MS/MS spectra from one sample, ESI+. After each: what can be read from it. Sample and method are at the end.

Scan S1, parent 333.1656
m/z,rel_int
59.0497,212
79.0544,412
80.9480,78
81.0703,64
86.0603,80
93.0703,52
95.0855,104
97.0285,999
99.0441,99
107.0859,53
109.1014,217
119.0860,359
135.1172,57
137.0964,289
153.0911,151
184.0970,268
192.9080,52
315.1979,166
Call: Best ion formula, uncertain: C17H26NaO5+. Another ion of the same compound would help confirm this. Retention 3.3 min.
Fragment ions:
59.0497 C3H7O+
79.0544 C6H7+
81.0703 C6H9+
93.0703 C7H9+
95.0855 C7H11+
97.0285 C5H5O2+
99.0441 C5H7O2+
107.0859 C8H11+
109.1014 C8H13+
119.0860 C9H11+
135.1172 C10H15+
137.0964 C9H13O+
153.0911 C9H13O2+

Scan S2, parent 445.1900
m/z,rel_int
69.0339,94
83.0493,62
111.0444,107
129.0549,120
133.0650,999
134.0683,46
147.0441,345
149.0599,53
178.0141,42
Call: Formula candidates: C22H29N4O4S+ (100% of fragment height). Small ions: 129.0549 C6H9O3+, 111.0444 C6H7O2+, 83.0493 C5H7O+, 69.0339 C4H5O+. Retention 3.3 min.

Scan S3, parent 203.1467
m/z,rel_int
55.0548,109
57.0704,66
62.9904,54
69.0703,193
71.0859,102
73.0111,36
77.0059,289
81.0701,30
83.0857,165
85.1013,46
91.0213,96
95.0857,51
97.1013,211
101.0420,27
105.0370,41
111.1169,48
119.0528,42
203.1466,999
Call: Likely formula C11H22OS ([M+H]+, ion C11H23OS+). Retention 3.3 min.
Fragment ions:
55.0548 C4H7+
57.0704 C4H9+
62.9904 CH3OS+
69.0703 C5H9+
71.0859 C5H11+
73.0111 C3H5S+
77.0059 C2H5OS+
81.0701 C6H9+
83.0857 C6H11+
85.1013 C6H13+
91.0213 C3H7OS+
95.0857 C7H11+
97.1013 C7H13+
101.0420 C5H9S+
105.0370 C4H9OS+
111.1169 C8H15+
119.0528 C5H11OS+
203.1466 precursor

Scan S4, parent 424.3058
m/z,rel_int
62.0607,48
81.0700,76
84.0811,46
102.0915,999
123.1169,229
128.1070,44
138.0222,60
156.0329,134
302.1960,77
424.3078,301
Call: Likely formula C24H41NO5 ([M+H]+, ion C24H42NO5+). Retention 3.3 min.
Fragment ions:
62.0607 C2H8NO+
81.0700 C6H9+
84.0811 C5H10N+
102.0915 C5H12NO+
123.1169 C9H15+
128.1070 C7H14NO+
302.1960 C15H28NO5+
424.3078 precursor

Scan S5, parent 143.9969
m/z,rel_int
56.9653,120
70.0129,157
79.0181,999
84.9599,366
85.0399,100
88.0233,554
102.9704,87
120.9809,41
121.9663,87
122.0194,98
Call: Small ions: 79.0181 C5H3O+. Retention 3.3 min.

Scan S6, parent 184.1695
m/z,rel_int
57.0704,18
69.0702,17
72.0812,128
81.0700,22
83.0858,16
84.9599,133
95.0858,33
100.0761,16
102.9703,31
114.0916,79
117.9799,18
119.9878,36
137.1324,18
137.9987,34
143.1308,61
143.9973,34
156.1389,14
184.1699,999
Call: Likely formula C11H21NO ([M+H]+, ion C11H22NO+). Retention 3.3 min.
Fragment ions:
57.0704 C4H9+
69.0702 C5H9+
72.0812 C4H10N+
81.0700 C6H9+
83.0858 C6H11+
95.0858 C7H11+
100.0761 C5H10NO+
114.0916 C6H12NO+
137.1324 C10H17+
156.1389 C9H18NO+
184.1699 precursor

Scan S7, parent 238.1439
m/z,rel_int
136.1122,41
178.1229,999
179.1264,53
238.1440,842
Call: Likely formula C13H19NO3 ([M+H]+, ion C13H20NO3+). Retention 3.3 min.
Fragment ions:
136.1122 C9H14N+
178.1229 C11H16NO+
238.1440 precursor

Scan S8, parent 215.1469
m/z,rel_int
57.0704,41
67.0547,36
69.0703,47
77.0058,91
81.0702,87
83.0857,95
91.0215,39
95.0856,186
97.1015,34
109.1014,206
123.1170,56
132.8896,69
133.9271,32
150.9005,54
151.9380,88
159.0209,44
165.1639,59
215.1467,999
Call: Best ion formula, uncertain: C12H23OS+. Retention 3.3 min.
Fragment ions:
57.0704 C4H9+
67.0547 C5H7+
69.0703 C5H9+
77.0058 C2H5OS+
81.0702 C6H9+
83.0857 C6H11+
91.0215 C3H7OS+
95.0856 C7H11+
97.1015 C7H13+
109.1014 C8H13+
123.1170 C9H15+
165.1639 C12H21+
215.1467 precursor

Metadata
Source given for the study: environmental samples
MS platform: Q Exactive
Preparation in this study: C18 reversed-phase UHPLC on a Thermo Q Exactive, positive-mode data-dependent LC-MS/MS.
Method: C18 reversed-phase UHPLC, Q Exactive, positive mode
Dataset: EMP 500 Metabolomics
Repository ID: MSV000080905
